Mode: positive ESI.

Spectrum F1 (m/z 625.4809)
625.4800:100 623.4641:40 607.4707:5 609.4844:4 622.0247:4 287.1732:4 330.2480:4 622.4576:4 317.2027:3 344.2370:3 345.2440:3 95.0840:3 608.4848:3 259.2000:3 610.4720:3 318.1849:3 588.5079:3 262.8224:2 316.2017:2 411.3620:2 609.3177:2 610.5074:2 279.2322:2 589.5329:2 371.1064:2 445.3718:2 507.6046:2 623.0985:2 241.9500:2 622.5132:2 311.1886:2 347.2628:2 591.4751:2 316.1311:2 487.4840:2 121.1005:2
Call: Tentative composition C40H65O5+. Elutes at 12.3 min.

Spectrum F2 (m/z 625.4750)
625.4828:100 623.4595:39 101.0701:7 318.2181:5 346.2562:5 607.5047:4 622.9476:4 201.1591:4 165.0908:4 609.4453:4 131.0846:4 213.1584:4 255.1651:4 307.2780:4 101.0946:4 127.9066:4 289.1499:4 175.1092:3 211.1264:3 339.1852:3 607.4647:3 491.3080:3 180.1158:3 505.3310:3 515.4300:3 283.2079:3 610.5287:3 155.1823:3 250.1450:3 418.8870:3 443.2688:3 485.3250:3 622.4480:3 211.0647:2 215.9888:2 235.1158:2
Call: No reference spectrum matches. No confident formula. By mass alone: 131.0846 C10H11+, 101.0701 C4H9N2O+. Elutes at 12.1 min.

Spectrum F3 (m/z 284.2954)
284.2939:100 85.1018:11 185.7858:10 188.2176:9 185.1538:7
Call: The ion is C18H38NO+. Elutes at 12.1 min.

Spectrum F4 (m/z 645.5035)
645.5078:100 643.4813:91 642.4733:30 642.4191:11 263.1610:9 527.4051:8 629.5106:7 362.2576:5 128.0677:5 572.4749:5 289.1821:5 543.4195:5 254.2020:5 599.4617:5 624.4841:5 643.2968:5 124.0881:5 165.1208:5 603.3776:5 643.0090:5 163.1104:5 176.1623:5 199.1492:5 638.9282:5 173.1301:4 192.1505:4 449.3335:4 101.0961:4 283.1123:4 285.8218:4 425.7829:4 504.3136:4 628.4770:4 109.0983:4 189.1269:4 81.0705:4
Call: Tentative composition C38H70NaO6+. This scan alone may not settle the call. Elutes at 12.2 min.

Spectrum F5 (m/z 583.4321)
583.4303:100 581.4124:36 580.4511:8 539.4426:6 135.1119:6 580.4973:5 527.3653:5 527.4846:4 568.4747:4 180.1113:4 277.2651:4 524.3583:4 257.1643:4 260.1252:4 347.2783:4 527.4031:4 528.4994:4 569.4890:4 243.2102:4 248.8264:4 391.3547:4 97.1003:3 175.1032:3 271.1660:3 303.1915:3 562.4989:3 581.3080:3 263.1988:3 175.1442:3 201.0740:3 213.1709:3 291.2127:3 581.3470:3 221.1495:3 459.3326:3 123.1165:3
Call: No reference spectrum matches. No confident formula. Precursor loses CO2 to 539.4426, C3H9N to 524.3583. By mass alone: 123.1165 C9H15+, 97.1003 C7H13+. Elutes at 12.2 min.

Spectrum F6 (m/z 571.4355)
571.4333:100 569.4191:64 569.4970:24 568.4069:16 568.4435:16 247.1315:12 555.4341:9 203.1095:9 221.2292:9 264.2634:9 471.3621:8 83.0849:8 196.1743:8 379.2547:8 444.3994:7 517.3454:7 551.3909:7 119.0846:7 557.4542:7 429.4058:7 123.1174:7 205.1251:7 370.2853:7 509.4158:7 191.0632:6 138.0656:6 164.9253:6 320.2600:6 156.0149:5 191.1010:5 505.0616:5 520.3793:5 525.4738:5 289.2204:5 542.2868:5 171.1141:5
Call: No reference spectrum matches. No confident formula. By mass alone: 138.0656 C6H8N3O+, 123.1174 C9H15+, 119.0846 C9H11+, 83.0849 C6H11+. Elutes at 12.2 min.

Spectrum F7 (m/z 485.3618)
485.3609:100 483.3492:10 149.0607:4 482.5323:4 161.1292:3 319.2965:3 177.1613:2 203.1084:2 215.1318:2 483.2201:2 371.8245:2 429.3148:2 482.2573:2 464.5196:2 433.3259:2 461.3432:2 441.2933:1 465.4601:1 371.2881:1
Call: Tentative composition C31H49O4+. Elutes at 12.3 min.

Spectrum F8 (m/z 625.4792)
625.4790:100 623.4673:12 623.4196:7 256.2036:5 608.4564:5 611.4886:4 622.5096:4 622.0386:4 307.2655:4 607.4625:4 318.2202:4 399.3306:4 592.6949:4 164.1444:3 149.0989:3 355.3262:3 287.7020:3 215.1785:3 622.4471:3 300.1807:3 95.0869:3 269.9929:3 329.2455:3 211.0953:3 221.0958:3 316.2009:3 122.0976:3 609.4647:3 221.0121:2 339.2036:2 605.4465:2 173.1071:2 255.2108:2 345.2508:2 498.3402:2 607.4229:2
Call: Tentative composition C40H65O5+. This scan alone may not settle the call. Elutes at 12.1 min.

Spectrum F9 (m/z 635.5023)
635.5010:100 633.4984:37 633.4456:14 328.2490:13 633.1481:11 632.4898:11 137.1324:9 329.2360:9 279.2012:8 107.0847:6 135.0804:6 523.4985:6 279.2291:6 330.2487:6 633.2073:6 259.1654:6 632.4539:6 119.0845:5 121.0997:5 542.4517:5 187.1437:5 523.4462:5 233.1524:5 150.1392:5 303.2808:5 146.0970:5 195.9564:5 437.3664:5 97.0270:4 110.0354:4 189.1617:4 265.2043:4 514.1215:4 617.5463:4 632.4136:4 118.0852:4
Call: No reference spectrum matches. No confident formula. By mass alone: 146.0970 C10H12N+, 137.1324 C10H17+, 135.0804 C9H11O+, 107.0847 C8H11+. Elutes at 12.1 min.

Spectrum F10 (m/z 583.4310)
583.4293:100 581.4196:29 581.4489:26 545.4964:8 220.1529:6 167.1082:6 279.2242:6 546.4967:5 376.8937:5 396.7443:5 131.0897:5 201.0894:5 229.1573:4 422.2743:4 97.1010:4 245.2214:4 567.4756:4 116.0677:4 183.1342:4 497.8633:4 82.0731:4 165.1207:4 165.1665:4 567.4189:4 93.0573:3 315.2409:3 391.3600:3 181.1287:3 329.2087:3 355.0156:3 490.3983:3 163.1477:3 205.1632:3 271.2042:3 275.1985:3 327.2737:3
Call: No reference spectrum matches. No confident formula. By mass alone: 163.1477 C12H19+, 97.1010 C7H13+. Elutes at 12.2 min.

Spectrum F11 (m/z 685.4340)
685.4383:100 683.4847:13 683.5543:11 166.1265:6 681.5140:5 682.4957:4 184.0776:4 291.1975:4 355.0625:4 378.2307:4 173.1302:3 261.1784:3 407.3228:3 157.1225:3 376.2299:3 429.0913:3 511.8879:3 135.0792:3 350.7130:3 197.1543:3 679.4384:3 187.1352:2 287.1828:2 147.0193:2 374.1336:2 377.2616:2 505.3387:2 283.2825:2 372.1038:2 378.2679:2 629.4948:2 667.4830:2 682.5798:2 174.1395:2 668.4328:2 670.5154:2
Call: The ion is C42H63NaO4P+. Another ion of the same compound would help confirm this. Elutes at 12.1 min.

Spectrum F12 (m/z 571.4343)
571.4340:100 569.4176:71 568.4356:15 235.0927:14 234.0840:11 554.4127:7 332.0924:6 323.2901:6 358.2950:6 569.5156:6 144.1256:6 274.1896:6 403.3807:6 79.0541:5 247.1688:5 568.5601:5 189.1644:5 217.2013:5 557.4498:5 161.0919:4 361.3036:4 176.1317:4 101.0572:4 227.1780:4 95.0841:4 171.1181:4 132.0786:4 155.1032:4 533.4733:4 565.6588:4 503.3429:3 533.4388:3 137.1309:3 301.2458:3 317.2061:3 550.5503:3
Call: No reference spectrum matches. No confident formula. By mass alone: 161.0919 C6H13N2O3+, 79.0541 C6H7+. Elutes at 12.1 min.

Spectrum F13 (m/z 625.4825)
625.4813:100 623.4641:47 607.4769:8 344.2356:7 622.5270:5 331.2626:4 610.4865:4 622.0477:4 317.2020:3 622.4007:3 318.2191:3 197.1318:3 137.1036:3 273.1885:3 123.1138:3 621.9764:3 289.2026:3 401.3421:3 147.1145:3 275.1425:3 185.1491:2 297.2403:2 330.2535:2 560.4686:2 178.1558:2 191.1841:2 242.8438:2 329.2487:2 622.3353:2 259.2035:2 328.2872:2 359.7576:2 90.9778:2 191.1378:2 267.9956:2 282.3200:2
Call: Tentative composition C40H65O5+. Elutes at 12.3 min.

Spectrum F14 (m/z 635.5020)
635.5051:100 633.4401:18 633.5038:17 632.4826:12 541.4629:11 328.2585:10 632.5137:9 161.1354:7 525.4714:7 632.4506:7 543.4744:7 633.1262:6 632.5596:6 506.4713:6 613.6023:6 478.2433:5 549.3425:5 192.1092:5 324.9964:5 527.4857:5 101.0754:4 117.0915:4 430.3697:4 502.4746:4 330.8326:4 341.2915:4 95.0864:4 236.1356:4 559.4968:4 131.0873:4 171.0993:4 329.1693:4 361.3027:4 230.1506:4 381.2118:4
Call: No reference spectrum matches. No confident formula. By mass alone: 117.0915 C6H13O2+, 95.0864 C7H11+. Elutes at 12.3 min.

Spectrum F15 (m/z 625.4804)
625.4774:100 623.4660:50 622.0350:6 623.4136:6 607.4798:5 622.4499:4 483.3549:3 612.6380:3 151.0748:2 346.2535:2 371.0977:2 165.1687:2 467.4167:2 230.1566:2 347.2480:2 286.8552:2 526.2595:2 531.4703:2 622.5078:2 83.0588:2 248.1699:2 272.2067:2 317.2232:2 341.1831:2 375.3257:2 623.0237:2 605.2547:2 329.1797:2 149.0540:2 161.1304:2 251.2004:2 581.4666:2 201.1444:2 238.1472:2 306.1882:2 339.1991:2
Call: Tentative composition C38H66NaO5+. Another ion of the same compound would help confirm this. Elutes at 12.3 min.

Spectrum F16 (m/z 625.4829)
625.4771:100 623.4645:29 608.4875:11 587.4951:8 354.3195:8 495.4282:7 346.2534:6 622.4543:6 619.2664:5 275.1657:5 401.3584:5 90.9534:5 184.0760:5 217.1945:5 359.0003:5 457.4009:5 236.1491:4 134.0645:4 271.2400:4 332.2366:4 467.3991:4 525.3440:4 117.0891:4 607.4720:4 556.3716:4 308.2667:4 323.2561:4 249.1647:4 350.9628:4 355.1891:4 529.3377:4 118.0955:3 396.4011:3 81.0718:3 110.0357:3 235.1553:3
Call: Tentative composition C38H66NaO5+. Another ion of the same compound would help confirm this. Elutes at 12.3 min.

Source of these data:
Organism: Mus musculus
Acquired on: maXis
Preparation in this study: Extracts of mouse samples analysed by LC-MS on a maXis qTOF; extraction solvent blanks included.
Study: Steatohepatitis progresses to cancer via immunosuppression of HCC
